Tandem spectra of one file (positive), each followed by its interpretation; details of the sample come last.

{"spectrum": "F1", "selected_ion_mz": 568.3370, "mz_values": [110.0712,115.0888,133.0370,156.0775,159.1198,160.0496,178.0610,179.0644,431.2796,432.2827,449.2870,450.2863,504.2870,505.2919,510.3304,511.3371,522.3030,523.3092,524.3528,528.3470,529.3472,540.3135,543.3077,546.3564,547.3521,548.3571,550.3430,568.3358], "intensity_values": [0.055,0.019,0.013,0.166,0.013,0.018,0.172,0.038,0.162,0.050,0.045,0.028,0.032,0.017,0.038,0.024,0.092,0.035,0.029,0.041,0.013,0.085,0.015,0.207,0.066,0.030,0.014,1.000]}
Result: Likely formula C30H47N3O6 ([M+Na]+, ion C30H47N3NaO6+). Class: Steroids and steroid derivatives. This ion alone may not settle the call. (p = 0.92). Retention 3.6 min.
Peak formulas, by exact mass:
110.0712: C5H8N3+
133.0370: C5H6N2NaO+
156.0775: C6H10N3O2+
160.0496: C6H7N3NaO+
510.3304: C28H45N3NaO4+ loss of C2H2O2
528.3470: C30H46N3O5+ loss of HNaO
568.3358: precursor

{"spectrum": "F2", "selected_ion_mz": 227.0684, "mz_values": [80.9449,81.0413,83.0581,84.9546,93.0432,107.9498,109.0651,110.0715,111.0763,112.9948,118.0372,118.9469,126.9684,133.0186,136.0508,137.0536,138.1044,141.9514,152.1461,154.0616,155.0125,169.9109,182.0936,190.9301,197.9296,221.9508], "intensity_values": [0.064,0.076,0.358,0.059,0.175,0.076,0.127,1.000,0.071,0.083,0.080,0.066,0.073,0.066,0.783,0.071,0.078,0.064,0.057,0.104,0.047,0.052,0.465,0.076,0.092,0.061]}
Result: By mass alone: 110.0715 C5H8N3+. Retention 1.7 min.

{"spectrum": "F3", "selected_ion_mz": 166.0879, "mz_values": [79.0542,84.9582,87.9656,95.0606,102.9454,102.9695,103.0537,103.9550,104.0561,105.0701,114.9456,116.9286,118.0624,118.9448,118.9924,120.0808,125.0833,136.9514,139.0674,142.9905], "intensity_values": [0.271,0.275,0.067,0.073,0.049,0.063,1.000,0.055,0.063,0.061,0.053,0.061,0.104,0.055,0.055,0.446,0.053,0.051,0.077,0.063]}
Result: By mass alone: 120.0808 C8H10N+, 105.0701 C8H9+, 79.0542 C6H7+. Retention 1.5 min.

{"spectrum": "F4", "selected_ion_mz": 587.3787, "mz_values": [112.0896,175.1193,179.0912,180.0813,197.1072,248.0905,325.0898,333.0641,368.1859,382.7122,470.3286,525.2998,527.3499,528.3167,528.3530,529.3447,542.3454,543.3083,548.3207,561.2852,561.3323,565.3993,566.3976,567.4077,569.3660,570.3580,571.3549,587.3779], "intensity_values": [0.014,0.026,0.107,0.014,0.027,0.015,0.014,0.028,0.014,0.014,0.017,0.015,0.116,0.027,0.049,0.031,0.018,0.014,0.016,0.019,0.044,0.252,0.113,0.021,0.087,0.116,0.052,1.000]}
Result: Likely formula C30H52N4O6 ([M+Na]+, ion C30H52N4NaO6+). Retention 3.7 min.

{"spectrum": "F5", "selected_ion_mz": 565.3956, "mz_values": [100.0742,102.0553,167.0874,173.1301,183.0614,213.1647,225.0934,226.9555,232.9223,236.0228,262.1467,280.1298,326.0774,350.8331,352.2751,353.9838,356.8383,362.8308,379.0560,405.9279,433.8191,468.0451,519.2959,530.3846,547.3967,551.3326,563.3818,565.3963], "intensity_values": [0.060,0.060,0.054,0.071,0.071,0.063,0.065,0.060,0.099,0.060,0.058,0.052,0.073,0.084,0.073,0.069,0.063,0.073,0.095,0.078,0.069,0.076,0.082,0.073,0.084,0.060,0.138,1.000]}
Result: Ion formula C30H53N4O6+; adduct and structure open. A better scan would help confirm this. Retention 3.4 min.

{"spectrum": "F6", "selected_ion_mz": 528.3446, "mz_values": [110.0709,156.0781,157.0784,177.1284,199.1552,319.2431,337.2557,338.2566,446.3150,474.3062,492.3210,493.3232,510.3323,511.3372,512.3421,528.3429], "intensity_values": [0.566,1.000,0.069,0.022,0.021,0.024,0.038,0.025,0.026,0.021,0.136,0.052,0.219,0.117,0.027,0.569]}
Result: Likely formula C30H45N3O5 ([M+H]+, ion C30H46N3O5+). Class: Steroids and steroid derivatives. A better scan would help confirm this. (p = 0.88). Retention 3.6 min.
Peak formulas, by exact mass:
110.0709: C5H8N3+
156.0781: C6H10N3O2+
510.3323: C30H44N3O4+ loss of H2O
528.3429: precursor

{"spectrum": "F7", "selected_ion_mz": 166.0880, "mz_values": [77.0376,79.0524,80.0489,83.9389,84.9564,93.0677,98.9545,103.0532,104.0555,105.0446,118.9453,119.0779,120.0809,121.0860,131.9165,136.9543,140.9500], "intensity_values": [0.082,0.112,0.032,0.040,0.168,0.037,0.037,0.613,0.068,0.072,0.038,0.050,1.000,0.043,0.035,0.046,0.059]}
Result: By mass alone: 120.0809 C8H10N+. Retention 1.6 min.

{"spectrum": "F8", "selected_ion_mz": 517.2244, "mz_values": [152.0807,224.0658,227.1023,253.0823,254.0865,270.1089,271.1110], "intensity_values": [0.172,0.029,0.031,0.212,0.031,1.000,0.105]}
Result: Tentative composition C18H34N6NaO10+. Class: Carboxylic acids and derivatives. (p = 0.87). Retention 2.5 min.
Peak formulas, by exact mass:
152.0807: C5H11N3NaO+
270.1089: C11H16N3O5+

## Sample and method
Instrument: maXis
Method: maXis Q-ToF LC-MS/MS
Material: synthetic conjugated bile acid mixture (bile acids CA, CDCA, DCA, HDCA, UDCA, muricholic acids with amino acids)
Run type: standard
Dataset: Synthetic Conjugated Bile Acid Mixtures qtof
